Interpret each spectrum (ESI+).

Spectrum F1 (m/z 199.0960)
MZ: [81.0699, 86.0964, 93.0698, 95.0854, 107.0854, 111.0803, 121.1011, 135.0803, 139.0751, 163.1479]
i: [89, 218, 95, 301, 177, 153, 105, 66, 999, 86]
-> Losses from the precursor: C2H4O2 to 139.0751. By mass alone: 135.0803 C9H11O+, 121.1011 C9H13+, 111.0803 C7H11O+, 107.0854 C8H11+, 95.0854 C7H11+, 93.0698 C7H9+, 81.0699 C6H9+. Formula: undetermined. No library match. It comes off at 155 s.

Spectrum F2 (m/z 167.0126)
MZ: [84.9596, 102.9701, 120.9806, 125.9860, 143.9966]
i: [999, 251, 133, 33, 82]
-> Likely inorganic or metal-containing ion. It comes off at 168 s.

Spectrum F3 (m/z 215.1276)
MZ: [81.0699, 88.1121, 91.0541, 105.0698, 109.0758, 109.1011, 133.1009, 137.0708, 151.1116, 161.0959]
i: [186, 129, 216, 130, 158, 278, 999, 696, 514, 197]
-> Losses from the precursor: 3 H2O to 161.0959, CH2O2 + H2O to 151.1116. By mass alone: 151.1116 C10H15O+, 109.1011 C8H13+, 109.0758 C6H9N2+, 81.0699 C6H9+. Formula: undetermined. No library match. It comes off at 168 s.

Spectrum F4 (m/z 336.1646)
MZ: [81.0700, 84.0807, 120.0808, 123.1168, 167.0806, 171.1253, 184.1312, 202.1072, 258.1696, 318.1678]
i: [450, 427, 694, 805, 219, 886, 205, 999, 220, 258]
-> Tentative composition C14H26NO8+. This scan alone may not settle the call. It comes off at 171 s.

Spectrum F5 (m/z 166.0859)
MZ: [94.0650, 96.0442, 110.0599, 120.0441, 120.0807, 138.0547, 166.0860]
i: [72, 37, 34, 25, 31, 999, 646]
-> Losses from the precursor: C2H4 to 138.0547. Main product ions: 138.0547 C7H8NO2+, 94.0650 C6H8N+. Tentatively benzocaine, CCOC(=O)c1ccc(N)cc1 (C9H11NO2, [M+H]+). It comes off at 171 s.
Ranked candidates for C9H11NO2 [M+H]+: 67% benzocaine, CCOC(=O)c1ccc(N)cc1; 10% Ethyl 3-aminobenzoate, CCOC(=O)c1cccc(N)c1; 23% not listed

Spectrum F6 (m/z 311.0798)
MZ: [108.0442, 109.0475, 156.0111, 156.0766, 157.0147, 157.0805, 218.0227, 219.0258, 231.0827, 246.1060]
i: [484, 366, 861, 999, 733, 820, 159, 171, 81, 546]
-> Assigned ions: 156.0766 C6H10N3O2+, 156.0111 C6H6NO2S+, 108.0442 C6H6NO+. Likely Sulfadimethoxine, COc1cc(NS(=O)(=O)c2ccc(N)cc2)nc(OC)n1 (C12H14N4O4S, [M+H]+). It comes off at 172 s.
Ranked candidates for C12H14N4O4S [M+H]+: 71% Sulfadimethoxine, COc1cc(NS(=O)(=O)c2ccc(N)cc2)nc(OC)n1; 17% sulphamoprine, COc1cc(OC)nc(NS(=O)(=O)c2ccc(N)cc2)n1; 6% Sulfadoxine, COc1ncnc(NS(=O)(=O)c2ccc(N)cc2)c1OC; 6% not listed

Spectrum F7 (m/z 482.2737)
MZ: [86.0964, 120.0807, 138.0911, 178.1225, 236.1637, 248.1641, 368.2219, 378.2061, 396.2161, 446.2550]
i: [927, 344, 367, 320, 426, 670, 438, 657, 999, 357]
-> By mass alone: 138.0911 C8H12NO+, 120.0807 C8H10N+, 86.0964 C5H12N+. Often a marker: 120.0807 (phenylalanine immonium), 86.0964 (leucine or isoleucine immonium); isomers are possible. Formula: undetermined. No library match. It comes off at 173 s.

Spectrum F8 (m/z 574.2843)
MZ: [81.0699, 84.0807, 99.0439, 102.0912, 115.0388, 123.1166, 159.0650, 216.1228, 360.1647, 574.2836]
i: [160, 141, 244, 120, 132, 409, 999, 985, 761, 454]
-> Peaks explained: 360.1647 C16H26NO8+, 216.1228 C10H18NO4+, 159.0650 C7H11O4+, 123.1166 C9H15+. Tentative composition C27H44NO12+. It comes off at 173 s.

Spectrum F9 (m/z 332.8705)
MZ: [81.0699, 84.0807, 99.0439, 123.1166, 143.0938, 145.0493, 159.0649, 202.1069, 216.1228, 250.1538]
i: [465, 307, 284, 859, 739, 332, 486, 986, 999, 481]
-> By mass alone: 123.1166 C9H15+, 99.0439 C5H7O2+, 84.0807 C5H10N+, 81.0699 C6H9+. Often a marker: 84.0807 (lysine or pipecolate immonium); isomers are possible. Formula: undetermined. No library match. It comes off at 175 s.

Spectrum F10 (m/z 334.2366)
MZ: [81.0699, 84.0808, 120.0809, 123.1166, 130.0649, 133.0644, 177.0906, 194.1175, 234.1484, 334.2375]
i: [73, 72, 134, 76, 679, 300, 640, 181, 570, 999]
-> Fragment formulas: 234.1484 C14H20NO2+, 194.1175 C11H16NO2+, 177.0906 C11H13O2+, 133.0644 C9H9O+, 130.0649 C9H8N+, 120.0809 C8H10N+. C20H32NO3+; most likely C20H31NO3 as [M+H]+. No structure assigned. Class: Benzene and substituted derivatives. It comes off at 175 s.

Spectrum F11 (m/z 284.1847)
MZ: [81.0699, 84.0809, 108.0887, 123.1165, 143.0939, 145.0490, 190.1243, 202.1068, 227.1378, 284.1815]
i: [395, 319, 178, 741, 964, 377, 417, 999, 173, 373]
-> Assigned ions: 202.1068 C9H16NO4+, 145.0490 C6H9O4+, 123.1165 C9H15+, 81.0699 C6H9+. Tentative composition C15H26NO4+. It comes off at 177 s.

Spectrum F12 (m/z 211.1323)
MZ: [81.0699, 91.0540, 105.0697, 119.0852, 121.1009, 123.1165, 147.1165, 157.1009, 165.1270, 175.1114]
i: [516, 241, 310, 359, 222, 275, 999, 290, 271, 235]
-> Losses from the precursor: 2 H2O to 175.1114, CH2O2 to 165.1270, 3 H2O to 157.1009, CH2O2 + H2O to 147.1165. Fragment formulas: 147.1165 C11H15+, 119.0852 C9H11+, 81.0699 C6H9+. A weak lead: FA 12:2;O2, C12H20O4, [M+H-H2O]+. It comes off at 192 s.

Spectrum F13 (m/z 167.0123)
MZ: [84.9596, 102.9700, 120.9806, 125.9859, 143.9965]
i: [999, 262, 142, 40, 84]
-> Likely inorganic or metal-containing ion. It comes off at 197 s.

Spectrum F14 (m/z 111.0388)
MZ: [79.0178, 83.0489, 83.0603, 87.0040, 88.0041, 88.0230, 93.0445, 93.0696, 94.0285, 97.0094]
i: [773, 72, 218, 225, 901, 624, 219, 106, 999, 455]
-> Formula: undetermined. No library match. It comes off at 197 s.

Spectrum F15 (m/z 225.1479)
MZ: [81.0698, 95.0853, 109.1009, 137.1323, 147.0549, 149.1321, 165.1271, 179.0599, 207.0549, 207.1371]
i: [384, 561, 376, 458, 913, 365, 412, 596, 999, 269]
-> Losses from the precursor: H2O to 207.1371, C2H4O2 to 165.1271. Fragment formulas: 165.1271 C11H17O+, 137.1323 C10H17+, 95.0853 C7H11+. C13H21O3+; most likely C13H20O3 as [M+H]+. No structure assigned. It comes off at 197 s.

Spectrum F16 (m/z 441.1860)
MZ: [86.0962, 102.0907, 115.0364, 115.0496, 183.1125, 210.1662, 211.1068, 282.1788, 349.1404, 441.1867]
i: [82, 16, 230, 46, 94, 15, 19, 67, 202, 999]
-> By mass alone: 115.0496 C4H7N2O2+, 86.0962 C5H12N+. Often a marker: 86.0962 (leucine or isoleucine immonium); isomers are possible. Ranked ion formulas (unconfirmed): C19H26N6NaO5+ (87% of fragment height). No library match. It comes off at 208 s.

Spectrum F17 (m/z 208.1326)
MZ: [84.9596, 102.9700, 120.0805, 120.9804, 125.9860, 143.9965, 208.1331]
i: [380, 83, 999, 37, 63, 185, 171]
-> Tentative composition C12H18NO2+. It comes off at 210 s.

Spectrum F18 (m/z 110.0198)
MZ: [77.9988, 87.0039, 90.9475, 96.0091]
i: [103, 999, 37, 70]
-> Probably not a sample metabolite as such: magnesium adduct ion, MgC2H4N3O+. This scan alone may not settle the call. It comes off at 212 s.

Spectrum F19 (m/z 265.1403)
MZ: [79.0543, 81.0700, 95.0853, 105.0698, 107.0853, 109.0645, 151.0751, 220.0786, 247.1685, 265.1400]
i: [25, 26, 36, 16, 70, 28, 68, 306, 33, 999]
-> The ion is C13H22NaO4+. Another ion of the same compound would help confirm this. It comes off at 214 s.

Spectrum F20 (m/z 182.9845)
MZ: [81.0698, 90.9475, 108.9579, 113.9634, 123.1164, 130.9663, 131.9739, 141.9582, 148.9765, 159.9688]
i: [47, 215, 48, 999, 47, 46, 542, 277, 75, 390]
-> Likely inorganic or metal-containing ion. It comes off at 214 s.

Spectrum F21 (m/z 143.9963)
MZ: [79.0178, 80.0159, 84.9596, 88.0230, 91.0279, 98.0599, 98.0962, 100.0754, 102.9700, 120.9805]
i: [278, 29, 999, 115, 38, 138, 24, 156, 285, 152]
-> Probably not a sample metabolite as such: calcium adduct ion, CaC3H6NO3+. It comes off at 218 s.

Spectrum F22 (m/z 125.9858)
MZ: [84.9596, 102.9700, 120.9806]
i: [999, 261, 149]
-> Probably not a sample metabolite as such: calcium adduct ion, CaC3H4NO2+. It comes off at 219 s.

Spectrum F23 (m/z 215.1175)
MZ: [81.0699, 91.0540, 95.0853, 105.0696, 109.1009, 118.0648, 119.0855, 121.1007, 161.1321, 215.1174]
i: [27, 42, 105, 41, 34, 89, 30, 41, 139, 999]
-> Assigned ions: 118.0648 C8H8N+, 95.0853 C7H11+, 91.0540 C7H7+. C13H15N2O+; most likely C13H14N2O as [M+H]+. No structure assigned. It comes off at 220 s.
Ranked candidates for C13H14N2O [M+H]+: 21% 4-benzylidene-2-propan-2-yl-1H-imidazol-5-one, CC(C)C1=NC(=Cc2ccccc2)C(=O)N1; 4% 4-benzylidene-2-propyl-1H-imidazol-5-one, CCCC1=NC(=Cc2ccccc2)C(=O)N1; 75% not listed

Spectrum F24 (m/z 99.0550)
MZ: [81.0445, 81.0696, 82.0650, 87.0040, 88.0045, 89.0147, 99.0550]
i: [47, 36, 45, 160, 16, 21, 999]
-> Losses from the precursor: H2O to 81.0445. C4H7N2O+; most likely C4H6N2O as [M+H]+. No structure assigned. It comes off at 220 s.

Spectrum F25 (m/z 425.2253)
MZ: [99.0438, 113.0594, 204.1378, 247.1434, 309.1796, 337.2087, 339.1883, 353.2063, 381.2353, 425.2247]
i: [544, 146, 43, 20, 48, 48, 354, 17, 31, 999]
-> C19H34N2NaO7+; most likely C19H34N2O7 as [M+Na]+. No structure assigned. This scan alone may not settle the call. It comes off at 224 s.
Ranked candidates for C19H34N2O7 [M+Na]+: 8% C=C(C)C(=O)OCCOC(=O)NCC(C)(C)CC(C)CCNC(=O)OCCO; 6% C=C(C)C(=O)OCCOC(=O)NCCC(C)CC(C)(C)CNC(=O)OCCO; 5% C=C(C)C(=O)OCCOC(=O)NCC(C)CC(C)(C)CCNC(=O)OCCO (in silico); 4% C=C(C)C(=O)OCCOC(=O)NCCC(C)(C)CC(C)CNC(=O)OCCO (in silico); 77% not listed

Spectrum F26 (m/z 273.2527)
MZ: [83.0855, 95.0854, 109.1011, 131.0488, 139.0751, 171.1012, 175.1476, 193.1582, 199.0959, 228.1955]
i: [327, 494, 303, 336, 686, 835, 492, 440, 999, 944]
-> Losses from the precursor: C2H7N to 228.1955. By mass alone: 83.0855 C6H11+. Formula: undetermined. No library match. It comes off at 227 s.

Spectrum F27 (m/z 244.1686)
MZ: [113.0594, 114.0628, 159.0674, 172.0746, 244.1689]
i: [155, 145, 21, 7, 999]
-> Tentative composition C16H22NO+. It comes off at 233 s.

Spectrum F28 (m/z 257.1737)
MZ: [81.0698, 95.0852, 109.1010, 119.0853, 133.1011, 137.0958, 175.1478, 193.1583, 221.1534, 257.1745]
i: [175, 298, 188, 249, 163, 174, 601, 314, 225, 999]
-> Losses from the precursor: 2 H2O to 221.1534, CH2O2 + H2O to 193.1583. Assigned ions: 193.1583 C13H21O+, 175.1478 C13H19+, 119.0853 C9H11+, 95.0852 C7H11+. A weak lead: FA 14:2;O2, C14H24O4, [M+H]+. It comes off at 234 s.

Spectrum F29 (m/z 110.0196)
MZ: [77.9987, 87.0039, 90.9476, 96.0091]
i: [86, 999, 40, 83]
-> Probably not a sample metabolite as such: magnesium adduct ion, MgC2H4N3O+. This scan alone may not settle the call. It comes off at 236 s.

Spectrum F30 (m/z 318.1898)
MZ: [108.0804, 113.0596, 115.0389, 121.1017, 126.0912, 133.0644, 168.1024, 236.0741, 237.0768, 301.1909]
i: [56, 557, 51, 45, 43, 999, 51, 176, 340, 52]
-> Tentative composition C15H28NO6+. This scan alone may not settle the call. It comes off at 239 s.

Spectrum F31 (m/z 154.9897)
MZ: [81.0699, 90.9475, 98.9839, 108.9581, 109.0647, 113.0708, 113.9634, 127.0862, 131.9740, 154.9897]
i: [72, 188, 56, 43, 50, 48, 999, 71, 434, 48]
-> Likely inorganic or metal-containing ion. It comes off at 243 s.

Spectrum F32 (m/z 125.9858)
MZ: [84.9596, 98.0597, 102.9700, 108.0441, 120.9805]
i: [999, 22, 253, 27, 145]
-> Probably not a sample metabolite as such: calcium adduct ion, CaC3H4NO2+. It comes off at 243 s.

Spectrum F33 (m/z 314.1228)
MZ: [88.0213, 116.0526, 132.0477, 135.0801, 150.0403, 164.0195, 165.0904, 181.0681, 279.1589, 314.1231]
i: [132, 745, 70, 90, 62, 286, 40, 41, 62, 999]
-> Ranked ion formulas (unconfirmed): C15H24NO2S2+ (90% of fragment height). The first would be C15H23NO2S2 as [M+H]+. Assuming C15H24NO2S2+: fragment formulas: 164.0195 C5H10NOS2+, 150.0403 C5H12NS2+, 135.0801 C9H11O+, 132.0477 C5H10NOS+, 116.0526 C5H10NS+, 88.0213 C3H6NS+. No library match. It comes off at 244 s.

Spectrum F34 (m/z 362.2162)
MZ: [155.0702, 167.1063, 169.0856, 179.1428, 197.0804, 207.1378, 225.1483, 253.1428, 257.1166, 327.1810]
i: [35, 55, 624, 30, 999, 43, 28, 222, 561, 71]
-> C17H32NO7+; most likely C17H28O7 as [M+NH4]+. No structure assigned. This scan alone may not settle the call. It comes off at 245 s.

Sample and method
Organism: Homo sapiens
MS platform: Q Exactive
Sample: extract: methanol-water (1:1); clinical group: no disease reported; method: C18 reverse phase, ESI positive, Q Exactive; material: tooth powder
Project: phase2 1000 teeth
Tags: Teeth, Stains
